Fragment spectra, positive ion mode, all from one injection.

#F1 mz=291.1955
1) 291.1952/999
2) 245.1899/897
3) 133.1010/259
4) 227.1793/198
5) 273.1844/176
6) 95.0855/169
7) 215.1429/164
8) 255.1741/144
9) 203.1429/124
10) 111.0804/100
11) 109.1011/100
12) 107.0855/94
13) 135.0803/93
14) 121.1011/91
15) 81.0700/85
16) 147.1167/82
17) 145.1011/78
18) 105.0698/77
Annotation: Ion formula C18H27O3+; adduct and structure open. A better scan would help confirm this. Observed at 324 s.
Peaks:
291.1952: precursor
273.1844: C18H25O2+ loss of H2O
255.1741: C18H23O+ loss of 2 H2O
245.1899: C17H25O+ loss of CH2O2
227.1793: C17H23+ loss of CH2O2 + H2O
215.1429: C15H19O+ loss of C3H8O2
203.1429: C14H19O+ loss of C4H8O2
135.0803: C9H11O+
111.0804: C7H11O+
109.1011: C8H13+
107.0855: C8H11+
105.0698: C8H9+
95.0855: C7H11+
81.0700: C6H9+

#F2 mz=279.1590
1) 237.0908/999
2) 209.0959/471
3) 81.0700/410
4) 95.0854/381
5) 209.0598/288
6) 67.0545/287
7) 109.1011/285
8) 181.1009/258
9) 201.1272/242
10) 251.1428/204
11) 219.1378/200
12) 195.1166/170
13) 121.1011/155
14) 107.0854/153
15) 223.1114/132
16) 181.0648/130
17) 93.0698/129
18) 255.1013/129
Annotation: Ion formula C16H23O4+; adduct and structure open. Observed at 326 s.
Peaks:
219.1378: C14H19O2+ loss of C2H4O2
209.0959: C15H13O+ loss of CH10O3
201.1272: C14H17O+ loss of C2H6O3
195.1166: C15H15+ loss of CH8O4
181.1009: C14H13+ loss of C2H10O4
181.0648: C13H9O+ loss of C3H14O3
109.1011: C8H13+
107.0854: C8H11+
95.0854: C7H11+
93.0698: C7H9+
81.0700: C6H9+
67.0545: C5H7+

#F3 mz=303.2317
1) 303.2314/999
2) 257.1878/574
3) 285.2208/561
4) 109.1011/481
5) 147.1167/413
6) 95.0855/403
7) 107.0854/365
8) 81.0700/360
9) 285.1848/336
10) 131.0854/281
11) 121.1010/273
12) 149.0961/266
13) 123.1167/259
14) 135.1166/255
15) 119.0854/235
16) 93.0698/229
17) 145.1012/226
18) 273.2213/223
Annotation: Ion formula C20H31O2+; adduct and structure open. Observed at 329 s.
Peaks:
303.2314: precursor
285.2208: C20H29O+ loss of H2O
273.2213: C19H29O+ loss of CH2O
149.0961: C10H13O+
135.1166: C10H15+
123.1167: C9H15+
119.0854: C9H11+
109.1011: C8H13+
107.0854: C8H11+
95.0855: C7H11+
93.0698: C7H9+
81.0700: C6H9+

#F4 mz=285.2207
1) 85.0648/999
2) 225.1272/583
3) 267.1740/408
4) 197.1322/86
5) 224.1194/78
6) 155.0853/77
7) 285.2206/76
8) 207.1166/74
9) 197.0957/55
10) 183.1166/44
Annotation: Low-mass fragments fit 155.0853 C12H11+, 85.0648 C5H9O+. No confident formula. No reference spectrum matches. Observed at 329 s.

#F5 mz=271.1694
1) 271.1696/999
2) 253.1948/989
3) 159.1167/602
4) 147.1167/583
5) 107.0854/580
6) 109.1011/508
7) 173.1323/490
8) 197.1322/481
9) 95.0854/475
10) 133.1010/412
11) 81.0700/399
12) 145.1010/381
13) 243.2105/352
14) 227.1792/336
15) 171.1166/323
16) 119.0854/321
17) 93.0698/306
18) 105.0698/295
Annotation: Best ion formula, uncertain: C18H23O2+. Observed at 330 s.
Peaks:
271.1696: precursor
227.1792: C17H23+ loss of CO2
197.1322: C15H17+ loss of C3H6O2
173.1323: C13H17+ loss of C5H6O2
171.1166: C13H15+
119.0854: C9H11+
109.1011: C8H13+
107.0854: C8H11+
105.0698: C8H9+
95.0854: C7H11+
93.0698: C7H9+
81.0700: C6H9+

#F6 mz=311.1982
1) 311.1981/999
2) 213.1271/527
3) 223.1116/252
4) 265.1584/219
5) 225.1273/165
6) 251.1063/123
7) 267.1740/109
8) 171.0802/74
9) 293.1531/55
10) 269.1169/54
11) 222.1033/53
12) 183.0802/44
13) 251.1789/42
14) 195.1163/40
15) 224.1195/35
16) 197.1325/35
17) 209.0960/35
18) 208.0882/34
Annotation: Ion formula C19H28NaO2+; adduct and structure open. Another ion of the same compound would help confirm this. Observed at 334 s.

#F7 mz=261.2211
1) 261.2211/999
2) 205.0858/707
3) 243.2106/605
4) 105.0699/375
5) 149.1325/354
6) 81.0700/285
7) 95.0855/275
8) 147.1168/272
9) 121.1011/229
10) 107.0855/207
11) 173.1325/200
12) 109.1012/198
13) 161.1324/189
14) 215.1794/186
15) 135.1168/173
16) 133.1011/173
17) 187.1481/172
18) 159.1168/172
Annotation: Ion formula C18H29O+; adduct and structure open. Observed at 335 s.
Peaks:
261.2211: precursor
243.2106: C18H27+ loss of H2O
215.1794: C16H23+ loss of C2H6O
187.1481: C14H19+ loss of C4H10O
173.1325: C13H17+ loss of C5H12O
161.1324: C12H17+
149.1325: C11H17+
135.1168: C10H15+
109.1012: C8H13+
107.0855: C8H11+
105.0699: C8H9+
95.0855: C7H11+
81.0700: C6H9+

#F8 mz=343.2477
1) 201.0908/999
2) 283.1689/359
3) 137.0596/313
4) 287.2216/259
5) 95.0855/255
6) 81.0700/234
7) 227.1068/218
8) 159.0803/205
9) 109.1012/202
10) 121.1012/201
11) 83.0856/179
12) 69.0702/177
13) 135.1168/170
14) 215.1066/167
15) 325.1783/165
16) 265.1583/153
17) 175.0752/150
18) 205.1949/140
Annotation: Best ion formula, uncertain: C19H35O5+. Observed at 335 s.
Peaks:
287.2216: C16H31O4+ loss of C3H4O
205.1949: C15H25+
175.0752: C11H11O2+
159.0803: C11H11O+
137.0596: C8H9O2+
135.1168: C10H15+
109.1012: C8H13+
95.0855: C7H11+
83.0856: C6H11+
81.0700: C6H9+
69.0702: C5H9+

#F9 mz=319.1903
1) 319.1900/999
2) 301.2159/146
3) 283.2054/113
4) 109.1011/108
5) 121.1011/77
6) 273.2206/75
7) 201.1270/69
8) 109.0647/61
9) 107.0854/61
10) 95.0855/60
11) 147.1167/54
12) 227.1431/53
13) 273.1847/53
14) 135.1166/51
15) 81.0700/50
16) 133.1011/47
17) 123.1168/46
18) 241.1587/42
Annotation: Ion formula C19H27O4+; adduct and structure open. Observed at 335 s.
Peaks:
319.1900: precursor
273.1847: C18H25O2+ loss of CH2O2
241.1587: C17H21O+ loss of C2H6O3
227.1431: C16H19O+ loss of C3H8O3
201.1270: C14H17O+
135.1166: C10H15+
123.1168: C9H15+
109.1011: C8H13+
109.0647: C7H9O+
107.0854: C8H11+
95.0855: C7H11+
81.0700: C6H9+

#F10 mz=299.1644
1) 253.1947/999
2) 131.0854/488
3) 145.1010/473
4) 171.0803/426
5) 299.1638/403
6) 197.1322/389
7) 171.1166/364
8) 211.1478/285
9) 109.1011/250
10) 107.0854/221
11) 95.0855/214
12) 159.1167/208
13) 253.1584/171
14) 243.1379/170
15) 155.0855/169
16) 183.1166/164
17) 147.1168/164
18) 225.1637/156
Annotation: Ion formula C19H23O3+; adduct and structure open. Observed at 336 s.
Peaks:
299.1638: precursor
253.1584: C18H21O+ loss of CH2O2
243.1379: C16H19O2+ loss of C3H4O
225.1637: C17H21+ loss of C2H2O3
211.1478: C16H19+ loss of C3H4O3
197.1322: C15H17+
183.1166: C14H15+
171.1166: C13H15+
171.0803: C12H11O+
155.0855: C12H11+
109.1011: C8H13+
107.0854: C8H11+
95.0855: C7H11+

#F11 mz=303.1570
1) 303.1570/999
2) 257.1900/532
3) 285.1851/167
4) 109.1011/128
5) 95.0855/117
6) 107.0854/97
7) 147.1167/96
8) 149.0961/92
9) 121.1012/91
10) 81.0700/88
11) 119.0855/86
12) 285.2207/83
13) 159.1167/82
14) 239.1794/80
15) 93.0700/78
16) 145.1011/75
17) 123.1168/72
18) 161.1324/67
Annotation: Best ion formula, uncertain: C16H24NaO4+. Observed at 337 s.
Peaks:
303.1570: precursor
161.1324: C12H17+
149.0961: C10H13O+
123.1168: C9H15+
119.0855: C9H11+
109.1011: C8H13+
107.0854: C8H11+
95.0855: C7H11+
93.0700: C7H9+
81.0700: C6H9+

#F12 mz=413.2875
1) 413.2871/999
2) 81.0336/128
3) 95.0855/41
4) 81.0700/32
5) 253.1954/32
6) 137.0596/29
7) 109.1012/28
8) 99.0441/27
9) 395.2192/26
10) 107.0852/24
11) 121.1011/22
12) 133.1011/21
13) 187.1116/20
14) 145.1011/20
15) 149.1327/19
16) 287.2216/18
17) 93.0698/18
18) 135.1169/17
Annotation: Low-mass fragments fit 149.1327 C11H17+, 135.1169 C10H15+, 109.1012 C8H13+, 107.0852 C8H11+, 99.0441 C5H7O2+, 95.0855 C7H11+, 93.0698 C7H9+, 81.0700 C6H9+, 81.0336 C5H5O+. No confident formula. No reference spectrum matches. Observed at 338 s.

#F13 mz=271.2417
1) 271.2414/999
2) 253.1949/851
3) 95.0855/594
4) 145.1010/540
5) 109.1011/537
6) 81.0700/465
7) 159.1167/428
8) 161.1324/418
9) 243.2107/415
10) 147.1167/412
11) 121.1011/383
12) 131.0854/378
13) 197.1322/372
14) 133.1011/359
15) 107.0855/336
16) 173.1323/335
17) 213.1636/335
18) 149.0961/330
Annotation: Ion formula C20H31+; adduct and structure open. Observed at 345 s.
Peaks:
271.2414: precursor
243.2107: C18H27+ loss of C2H4
213.1636: C16H21+ loss of C4H10
173.1323: C13H17+ loss of C7H14
161.1324: C12H17+
109.1011: C8H13+
107.0855: C8H11+
95.0855: C7H11+
81.0700: C6H9+

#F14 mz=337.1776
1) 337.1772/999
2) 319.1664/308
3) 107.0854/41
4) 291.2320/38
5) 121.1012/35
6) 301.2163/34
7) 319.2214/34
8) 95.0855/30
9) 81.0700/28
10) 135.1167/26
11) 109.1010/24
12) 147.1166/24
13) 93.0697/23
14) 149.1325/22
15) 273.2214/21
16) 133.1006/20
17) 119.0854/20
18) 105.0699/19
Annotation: Likely formula C20H26O3 ([M+Na]+, ion C20H26NaO3+). Observed at 347 s.
Peaks:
337.1772: precursor
319.1664: C20H24NaO2+ loss of H2O
149.1325: C11H17+
135.1167: C10H15+
119.0854: C9H11+
109.1010: C8H13+
107.0854: C8H11+
105.0699: C8H9+
95.0855: C7H11+
93.0697: C7H9+
81.0700: C6H9+

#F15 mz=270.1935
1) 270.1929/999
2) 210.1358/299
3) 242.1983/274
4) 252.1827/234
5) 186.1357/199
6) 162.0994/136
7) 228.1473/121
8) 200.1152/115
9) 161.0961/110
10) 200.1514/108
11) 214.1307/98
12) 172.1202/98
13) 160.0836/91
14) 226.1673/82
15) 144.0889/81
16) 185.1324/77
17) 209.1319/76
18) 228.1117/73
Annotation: Losses from the precursor: H2O to 252.1827, CO to 242.1983, C3H6 to 228.1473, C4H8 to 214.1307. No confident formula. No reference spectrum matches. Observed at 351 s.

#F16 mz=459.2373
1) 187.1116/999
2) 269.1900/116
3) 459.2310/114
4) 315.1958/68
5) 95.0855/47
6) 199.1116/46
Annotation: Best ion formula, uncertain: C26H35O7+. Observed at 352 s.
Peaks:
315.1958: C20H27O3+
269.1900: C19H25O+
199.1116: C14H15O+
187.1116: C13H15O+
95.0855: C7H11+

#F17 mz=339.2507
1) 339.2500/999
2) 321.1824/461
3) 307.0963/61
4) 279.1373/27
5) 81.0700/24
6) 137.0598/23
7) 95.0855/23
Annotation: Low-mass fragments fit 137.0598 C8H9O2+, 81.0700 C6H9+. No confident formula. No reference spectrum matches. Observed at 352 s.

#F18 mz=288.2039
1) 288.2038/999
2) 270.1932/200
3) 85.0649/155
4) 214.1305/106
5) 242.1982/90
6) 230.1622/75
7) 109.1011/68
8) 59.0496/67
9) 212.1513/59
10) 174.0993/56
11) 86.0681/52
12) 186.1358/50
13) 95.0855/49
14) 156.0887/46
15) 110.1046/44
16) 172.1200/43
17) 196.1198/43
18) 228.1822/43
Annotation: Ion formula C19H27O2+; adduct and structure open. The selected precursor is its M+1 isotope peak. Observed at 354 s.

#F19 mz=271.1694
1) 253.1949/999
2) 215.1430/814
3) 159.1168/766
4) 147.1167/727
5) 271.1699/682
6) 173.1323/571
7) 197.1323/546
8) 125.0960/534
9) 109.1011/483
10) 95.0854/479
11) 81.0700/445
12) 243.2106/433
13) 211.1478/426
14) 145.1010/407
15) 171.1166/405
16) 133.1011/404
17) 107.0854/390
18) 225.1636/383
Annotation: Best ion formula, uncertain: C18H23O2+. Observed at 354 s.
Peaks:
271.1699: precursor
225.1636: C17H21+ loss of CH2O2
215.1430: C15H19O+ loss of C3H4O
211.1478: C16H19+ loss of C2H4O2
197.1323: C15H17+ loss of C3H6O2
173.1323: C13H17+ loss of C5H6O2
171.1166: C13H15+
125.0960: C8H13O+
109.1011: C8H13+
107.0854: C8H11+
95.0854: C7H11+
81.0700: C6H9+

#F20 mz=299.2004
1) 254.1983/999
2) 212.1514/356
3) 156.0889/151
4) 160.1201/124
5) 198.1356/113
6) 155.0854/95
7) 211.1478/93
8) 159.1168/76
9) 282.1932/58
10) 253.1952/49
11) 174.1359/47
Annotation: Best ion formula, uncertain: C20H27O2+. Much of the strong signal is not assigned to this ion. Observed at 355 s.

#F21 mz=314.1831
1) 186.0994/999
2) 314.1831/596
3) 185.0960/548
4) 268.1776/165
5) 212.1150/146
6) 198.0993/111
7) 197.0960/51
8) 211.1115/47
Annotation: Best ion formula, uncertain: C20H25O3+. The selected precursor is its M+1 isotope peak. Observed at 356 s.

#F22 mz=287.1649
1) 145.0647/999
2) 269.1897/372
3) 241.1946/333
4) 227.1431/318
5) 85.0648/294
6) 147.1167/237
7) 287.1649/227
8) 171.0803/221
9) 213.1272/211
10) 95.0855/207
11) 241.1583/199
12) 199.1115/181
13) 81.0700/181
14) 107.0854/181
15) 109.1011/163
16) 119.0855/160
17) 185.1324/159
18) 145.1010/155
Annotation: Best ion formula, uncertain: C18H23O3+. May be an in-source fragment. Observed at 358 s.
Peaks:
287.1649: precursor
241.1583: C17H21O+ loss of CH2O2
227.1431: C16H19O+ loss of C2H4O2
213.1272: C15H17O+ loss of C3H6O2
199.1115: C14H15O+ loss of C4H8O2
185.1324: C14H17+
171.0803: C12H11O+
145.0647: C10H9O+
119.0855: C9H11+
109.1011: C8H13+
107.0854: C8H11+
95.0855: C7H11+
85.0648: C5H9O+
81.0700: C6H9+

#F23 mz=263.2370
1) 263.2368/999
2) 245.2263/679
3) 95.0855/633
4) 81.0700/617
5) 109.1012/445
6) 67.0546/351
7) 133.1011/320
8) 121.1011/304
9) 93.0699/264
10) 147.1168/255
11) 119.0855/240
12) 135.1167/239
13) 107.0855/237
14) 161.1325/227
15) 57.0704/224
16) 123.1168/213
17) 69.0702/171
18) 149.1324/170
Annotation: Ion formula C18H31O+; adduct and structure open. Class: Fatty Acyls. Observed at 360 s.
Peaks:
263.2368: precursor
245.2263: C18H29+ loss of H2O
161.1325: C12H17+
149.1324: C11H17+
135.1167: C10H15+
123.1168: C9H15+
119.0855: C9H11+
109.1012: C8H13+
107.0855: C8H11+
95.0855: C7H11+
93.0699: C7H9+
81.0700: C6H9+
69.0702: C5H9+
67.0546: C5H7+
57.0704: C4H9+

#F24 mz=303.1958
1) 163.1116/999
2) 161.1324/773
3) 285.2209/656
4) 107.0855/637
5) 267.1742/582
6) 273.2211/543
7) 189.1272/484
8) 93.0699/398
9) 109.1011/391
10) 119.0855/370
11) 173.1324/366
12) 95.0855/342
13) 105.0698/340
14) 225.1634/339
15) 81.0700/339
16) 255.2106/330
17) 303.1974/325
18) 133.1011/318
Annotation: Likely formula C19H26O3 ([M+H]+, ion C19H27O3+). Observed at 360 s.
Peaks:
303.1974: precursor
267.1742: C19H23O+ loss of 2 H2O
225.1634: C17H21+ loss of C2H6O3
189.1272: C13H17O+
173.1324: C13H17+
163.1116: C11H15O+
161.1324: C12H17+
119.0855: C9H11+
109.1011: C8H13+
107.0855: C8H11+
105.0698: C8H9+
95.0855: C7H11+
93.0699: C7H9+
81.0700: C6H9+
Ranked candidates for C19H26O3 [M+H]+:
formestane, CC12CCC3C(CCC4=C(O)C(=O)CCC43C)C1CCC2=O 14%
7-Keto-dehydroepiandrosterone, CC12CCC3C(C(=O)C=C4CC(O)CCC43C)C1CCC2=O 3%
not listed 83%

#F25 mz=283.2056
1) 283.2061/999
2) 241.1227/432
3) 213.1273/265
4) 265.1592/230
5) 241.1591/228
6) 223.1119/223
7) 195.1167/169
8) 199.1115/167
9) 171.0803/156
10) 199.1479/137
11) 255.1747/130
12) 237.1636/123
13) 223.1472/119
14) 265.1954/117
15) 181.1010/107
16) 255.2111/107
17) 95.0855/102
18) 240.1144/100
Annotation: Ion formula C20H27O+; adduct and structure open. Observed at 361 s.
Peaks:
283.2061: precursor
265.1954: C20H25+ loss of H2O
255.2111: C19H27+ loss of CO
255.1747: C18H23O+ loss of C2H4
241.1591: C17H21O+ loss of C3H6
237.1636: C18H21+ loss of C2H6O
223.1472: C17H19+ loss of C3H8O
213.1273: C15H17O+ loss of C5H10
199.1479: C15H19+ loss of C5H8O
199.1115: C14H15O+ loss of C6H12
195.1167: C15H15+ loss of C5H12O
181.1010: C14H13+
171.0803: C12H11O+
95.0855: C7H11+
Ranked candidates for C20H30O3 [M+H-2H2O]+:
CC1=CC(=O)C(O)C(C)=CC(CO)C(C)CC2C=C(C)C2CC1 12%
not listed 88%

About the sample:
Source given for the study: environmental samples
Acquired on: Q Exactive
Sample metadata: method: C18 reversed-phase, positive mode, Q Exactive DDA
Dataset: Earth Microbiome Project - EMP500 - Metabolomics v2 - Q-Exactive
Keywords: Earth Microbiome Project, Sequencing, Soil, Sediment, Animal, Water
